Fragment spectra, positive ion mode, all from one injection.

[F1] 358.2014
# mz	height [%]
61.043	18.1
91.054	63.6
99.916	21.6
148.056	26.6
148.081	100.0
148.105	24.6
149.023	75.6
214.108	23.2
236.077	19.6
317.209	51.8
Ion formula C21H28NO4+; adduct and structure open. Eluted at 15.0 min.

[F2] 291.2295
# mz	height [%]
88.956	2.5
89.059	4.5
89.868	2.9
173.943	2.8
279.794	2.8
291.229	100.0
Ion formula C17H32NaO2+; adduct and structure open. Another ion of the same compound would help confirm this. Eluted at 15.0 min.

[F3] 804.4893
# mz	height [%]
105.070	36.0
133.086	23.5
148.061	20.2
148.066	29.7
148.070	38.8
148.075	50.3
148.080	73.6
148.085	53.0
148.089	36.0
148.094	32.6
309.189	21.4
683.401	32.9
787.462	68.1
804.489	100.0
Precursor loses NH3 to 787.462. Small ions: 133.086 C6H13O3+, 105.070 C8H9+. Eluted at 15.0 min.

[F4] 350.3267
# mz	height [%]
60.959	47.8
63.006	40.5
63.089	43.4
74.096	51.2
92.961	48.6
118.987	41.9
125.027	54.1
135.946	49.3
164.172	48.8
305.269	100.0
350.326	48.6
Ion formula probably C19H44NO4+. A better scan would help confirm this. Eluted at 15.0 min.

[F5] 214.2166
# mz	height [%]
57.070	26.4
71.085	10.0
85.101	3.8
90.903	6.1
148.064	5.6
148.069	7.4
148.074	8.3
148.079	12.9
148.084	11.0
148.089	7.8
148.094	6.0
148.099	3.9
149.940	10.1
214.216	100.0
Ion formula probably C13H28NO+. Eluted at 15.1 min.

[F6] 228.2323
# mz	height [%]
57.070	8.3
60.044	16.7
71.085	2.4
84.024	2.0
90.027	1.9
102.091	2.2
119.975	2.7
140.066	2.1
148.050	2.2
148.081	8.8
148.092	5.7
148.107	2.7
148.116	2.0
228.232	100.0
C14H30NO+; most likely C14H29NO as [M+H]+. No structure assigned. Eluted at 15.1 min.

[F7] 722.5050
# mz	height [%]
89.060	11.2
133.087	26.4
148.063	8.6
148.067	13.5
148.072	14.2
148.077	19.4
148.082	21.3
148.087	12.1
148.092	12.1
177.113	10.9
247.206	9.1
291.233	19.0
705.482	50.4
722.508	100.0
Ion formula probably C37H72NO12+. A better scan would help confirm this. Eluted at 15.2 min.

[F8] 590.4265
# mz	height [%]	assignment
85.101	5.8	C6H13+
87.044	6.6	C4H7O2+
89.060	30.6
121.065	10.4	C8H9O+
133.086	31.3
165.091	10.9	C10H13O2+
177.112	10.7
209.117	5.2	C12H17O3+
247.206	20.6	C17H27O+
291.232	29.3	C19H31O2+
335.258	6.5
447.258	16.2	C22H39O9+ (C9H21N lost)
573.400	100.0	C31H57O9+ (NH3 lost)
590.426	64.6	C31H60NO9+ (precursor)
Tentatively CCCCCCCCCc1ccc(OCCOCCOCCOCCOCCOCCOCCOCCO)cc1 or a related isomer (C31H56O9, [M+NH4]+). A better scan would help confirm this. Eluted at 15.2 min.
Candidates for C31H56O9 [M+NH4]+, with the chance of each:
  CCCCCCCCCc1ccc(OCCOCCOCCOCCOCCOCCOCCOCCO)cc1 (35%)
  CCCCCCC(C)(C)c1ccc(OCCOCCOCCOCCOCCOCCOCCOCCO)cc1 (9%)
  CCCCC(CCCC)c1ccc(OCCOCCOCCOCCOCCOCCOCCOCCO)cc1 (3%)
  CCC(C)CCC(CC)c1ccc(OCCOCCOCCOCCOCCOCCOCCOCCO)cc1 (3%)
  other (50%)

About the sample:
Mass spectrometer: Orbitrap Fusion Lumos
Preparation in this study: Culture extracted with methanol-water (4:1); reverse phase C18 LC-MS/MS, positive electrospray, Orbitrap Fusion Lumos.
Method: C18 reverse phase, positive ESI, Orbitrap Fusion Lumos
Run type: medium control
Material: bacterial culture
Genotype: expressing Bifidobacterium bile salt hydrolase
Bile acid set: unconjugated (CD)
Extract: methanol-water (4:1)
Strain: BL21(DE3)
Title: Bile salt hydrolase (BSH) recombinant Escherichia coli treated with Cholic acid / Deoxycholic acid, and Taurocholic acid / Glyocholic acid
